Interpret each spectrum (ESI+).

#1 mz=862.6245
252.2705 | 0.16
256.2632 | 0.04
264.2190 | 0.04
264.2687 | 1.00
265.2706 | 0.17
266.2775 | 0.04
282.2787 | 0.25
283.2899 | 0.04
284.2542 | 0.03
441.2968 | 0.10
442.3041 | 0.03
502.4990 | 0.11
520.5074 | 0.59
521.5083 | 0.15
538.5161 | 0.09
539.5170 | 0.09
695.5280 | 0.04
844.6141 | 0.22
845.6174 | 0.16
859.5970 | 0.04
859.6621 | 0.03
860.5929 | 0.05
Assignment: Tentatively the lipid Hex2Cer 34:1;O2 (C46H87NO13, [M+H]+). (p = 0.69). Retention 8.7 min.
Annotated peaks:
m/z 264.2687 C18H34N+
m/z 282.2787 C18H36NO+
m/z 520.5074 C34H66NO2+
m/z 844.6141 C46H86NO12+
m/z 845.6174 C46H87NO12+•

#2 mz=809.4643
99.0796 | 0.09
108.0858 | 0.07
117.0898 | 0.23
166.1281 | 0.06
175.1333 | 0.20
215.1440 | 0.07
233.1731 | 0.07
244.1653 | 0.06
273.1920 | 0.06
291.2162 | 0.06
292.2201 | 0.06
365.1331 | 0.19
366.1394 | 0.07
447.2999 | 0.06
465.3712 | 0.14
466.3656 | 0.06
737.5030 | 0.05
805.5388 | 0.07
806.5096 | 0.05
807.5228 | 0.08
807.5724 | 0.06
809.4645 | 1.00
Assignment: Best ion formula, uncertain: C43H69O14+. This scan alone may not settle the call. Retention 8.7 min.

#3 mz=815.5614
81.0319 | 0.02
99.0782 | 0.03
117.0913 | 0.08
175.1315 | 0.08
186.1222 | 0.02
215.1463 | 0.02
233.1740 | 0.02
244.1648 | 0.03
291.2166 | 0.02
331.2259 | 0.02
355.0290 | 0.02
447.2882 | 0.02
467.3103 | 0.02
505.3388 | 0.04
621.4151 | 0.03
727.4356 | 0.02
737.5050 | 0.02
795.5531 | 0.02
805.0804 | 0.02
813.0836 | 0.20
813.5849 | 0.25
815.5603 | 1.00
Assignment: Best ion formula, uncertain: C42H82NNaO10P+. What was isolated is the M+1 isotope of that ion. Retention 8.7 min.

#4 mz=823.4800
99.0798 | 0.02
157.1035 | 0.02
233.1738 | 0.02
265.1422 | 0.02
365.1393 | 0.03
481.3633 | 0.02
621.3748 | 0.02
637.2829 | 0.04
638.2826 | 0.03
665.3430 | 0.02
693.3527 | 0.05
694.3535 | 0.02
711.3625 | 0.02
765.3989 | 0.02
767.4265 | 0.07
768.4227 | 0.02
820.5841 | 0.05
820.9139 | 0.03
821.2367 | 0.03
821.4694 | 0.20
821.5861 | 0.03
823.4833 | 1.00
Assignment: Best ion formula, uncertain: C42H72NaO14+. This scan alone may not settle the call. Retention 8.7 min.

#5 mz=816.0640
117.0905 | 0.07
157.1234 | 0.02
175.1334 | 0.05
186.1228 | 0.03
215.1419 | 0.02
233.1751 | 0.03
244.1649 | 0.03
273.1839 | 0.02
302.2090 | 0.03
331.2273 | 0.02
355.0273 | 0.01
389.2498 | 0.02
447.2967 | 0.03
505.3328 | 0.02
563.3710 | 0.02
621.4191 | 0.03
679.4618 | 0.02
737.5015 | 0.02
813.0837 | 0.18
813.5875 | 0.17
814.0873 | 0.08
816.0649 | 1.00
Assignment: By mass alone: 117.0905 C6H13O2+. Retention 8.7 min.

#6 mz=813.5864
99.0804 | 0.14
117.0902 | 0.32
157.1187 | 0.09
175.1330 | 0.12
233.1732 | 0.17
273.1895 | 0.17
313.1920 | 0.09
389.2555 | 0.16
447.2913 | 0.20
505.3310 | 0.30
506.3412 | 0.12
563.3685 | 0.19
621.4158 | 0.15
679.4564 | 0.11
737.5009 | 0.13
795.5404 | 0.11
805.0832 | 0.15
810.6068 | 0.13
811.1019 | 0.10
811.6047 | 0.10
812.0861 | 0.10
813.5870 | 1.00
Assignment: By mass alone: 117.0902 C6H13O2+, 99.0804 C6H11O+. Retention 8.7 min.

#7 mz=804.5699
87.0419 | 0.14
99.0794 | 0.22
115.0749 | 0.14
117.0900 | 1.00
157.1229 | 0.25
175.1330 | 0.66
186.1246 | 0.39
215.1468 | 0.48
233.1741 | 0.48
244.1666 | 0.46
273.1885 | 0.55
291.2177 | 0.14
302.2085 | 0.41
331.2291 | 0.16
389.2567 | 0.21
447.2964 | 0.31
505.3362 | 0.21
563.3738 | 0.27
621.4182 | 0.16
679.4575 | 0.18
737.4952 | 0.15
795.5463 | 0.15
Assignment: By mass alone: 115.0749 C6H11O2+. Retention 8.8 min.

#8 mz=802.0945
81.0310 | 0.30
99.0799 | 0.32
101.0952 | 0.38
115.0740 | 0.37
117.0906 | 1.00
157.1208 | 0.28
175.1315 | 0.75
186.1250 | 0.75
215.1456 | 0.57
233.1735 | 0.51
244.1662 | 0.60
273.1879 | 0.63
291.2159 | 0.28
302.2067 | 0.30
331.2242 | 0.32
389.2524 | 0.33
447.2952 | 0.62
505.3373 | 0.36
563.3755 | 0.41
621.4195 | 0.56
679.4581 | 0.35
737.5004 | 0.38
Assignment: By mass alone: 117.0906 C6H13O2+, 99.0799 C6H11O+. Retention 8.8 min.

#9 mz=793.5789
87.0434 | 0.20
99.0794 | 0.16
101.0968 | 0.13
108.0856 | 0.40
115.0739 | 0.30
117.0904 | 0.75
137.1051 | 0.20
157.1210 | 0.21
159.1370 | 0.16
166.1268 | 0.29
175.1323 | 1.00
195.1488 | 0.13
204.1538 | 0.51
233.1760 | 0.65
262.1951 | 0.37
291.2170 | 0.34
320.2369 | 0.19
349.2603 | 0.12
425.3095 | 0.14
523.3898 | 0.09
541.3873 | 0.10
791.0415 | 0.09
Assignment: By mass alone: 159.1370 C9H19O2+, 117.0904 C6H13O2+, 87.0434 C4H7O2+. Retention 8.8 min.

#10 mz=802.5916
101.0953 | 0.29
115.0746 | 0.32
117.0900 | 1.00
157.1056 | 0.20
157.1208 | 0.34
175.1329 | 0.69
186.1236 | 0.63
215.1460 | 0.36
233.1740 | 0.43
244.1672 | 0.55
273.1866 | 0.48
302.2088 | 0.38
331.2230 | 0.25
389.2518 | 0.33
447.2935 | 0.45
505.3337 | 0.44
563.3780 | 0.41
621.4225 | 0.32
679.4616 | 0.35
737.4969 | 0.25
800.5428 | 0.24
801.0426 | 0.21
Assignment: By mass alone: 115.0746 C6H11O2+, 101.0953 C6H13O+. Retention 8.8 min.

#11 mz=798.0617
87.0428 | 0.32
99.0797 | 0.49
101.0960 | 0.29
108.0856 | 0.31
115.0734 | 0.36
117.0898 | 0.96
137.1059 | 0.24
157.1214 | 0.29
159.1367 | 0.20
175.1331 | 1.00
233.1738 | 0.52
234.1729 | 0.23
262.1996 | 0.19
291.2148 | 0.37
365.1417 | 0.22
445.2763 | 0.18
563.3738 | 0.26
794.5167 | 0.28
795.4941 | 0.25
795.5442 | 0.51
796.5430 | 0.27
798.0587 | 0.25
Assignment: By mass alone: 157.1214 C9H17O2+, 101.0960 C6H13O+, 99.0797 C6H11O+. Retention 8.8 min.

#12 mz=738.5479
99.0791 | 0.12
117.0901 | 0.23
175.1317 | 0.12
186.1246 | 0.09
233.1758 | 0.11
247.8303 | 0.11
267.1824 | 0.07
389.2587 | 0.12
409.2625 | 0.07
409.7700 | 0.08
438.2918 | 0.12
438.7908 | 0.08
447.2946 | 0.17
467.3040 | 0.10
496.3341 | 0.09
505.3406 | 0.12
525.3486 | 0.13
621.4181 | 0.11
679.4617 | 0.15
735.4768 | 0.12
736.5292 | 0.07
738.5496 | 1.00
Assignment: Composition C40H77NNaO9+; not identified further. This ion alone may not settle the call. Retention 8.8 min.

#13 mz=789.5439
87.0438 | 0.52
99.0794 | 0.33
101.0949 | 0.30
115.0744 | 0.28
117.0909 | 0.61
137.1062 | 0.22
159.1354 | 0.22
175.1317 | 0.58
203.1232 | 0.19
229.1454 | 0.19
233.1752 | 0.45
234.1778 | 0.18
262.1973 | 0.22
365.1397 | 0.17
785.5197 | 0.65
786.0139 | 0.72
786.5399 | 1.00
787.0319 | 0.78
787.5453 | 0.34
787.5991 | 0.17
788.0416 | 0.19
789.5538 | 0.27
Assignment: By mass alone: 117.0909 C6H13O2+, 87.0438 C4H7O2+. Retention 8.8 min.

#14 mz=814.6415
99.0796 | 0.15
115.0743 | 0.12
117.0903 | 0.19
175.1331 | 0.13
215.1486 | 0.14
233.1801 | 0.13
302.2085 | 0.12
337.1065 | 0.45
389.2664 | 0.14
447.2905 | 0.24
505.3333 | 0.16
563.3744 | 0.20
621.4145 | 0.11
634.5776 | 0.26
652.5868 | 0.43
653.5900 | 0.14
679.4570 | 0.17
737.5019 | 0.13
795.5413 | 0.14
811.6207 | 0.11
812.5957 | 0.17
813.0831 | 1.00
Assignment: Best ion formula, uncertain: C46H88NO10+. Retention 8.8 min.

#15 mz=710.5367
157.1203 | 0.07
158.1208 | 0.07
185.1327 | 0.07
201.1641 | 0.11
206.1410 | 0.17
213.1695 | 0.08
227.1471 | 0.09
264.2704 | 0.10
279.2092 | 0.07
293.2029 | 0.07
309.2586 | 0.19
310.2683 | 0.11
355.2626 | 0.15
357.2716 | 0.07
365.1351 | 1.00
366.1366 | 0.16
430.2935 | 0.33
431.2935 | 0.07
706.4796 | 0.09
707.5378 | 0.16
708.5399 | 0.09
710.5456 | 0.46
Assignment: Best ion formula, uncertain: C44H72NO6+. This scan alone may not settle the call. Retention 8.9 min.

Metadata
Species: Homo sapiens
Mass spectrometer: maXis
Material: feces
Project: Danone fermentation study
MassIVE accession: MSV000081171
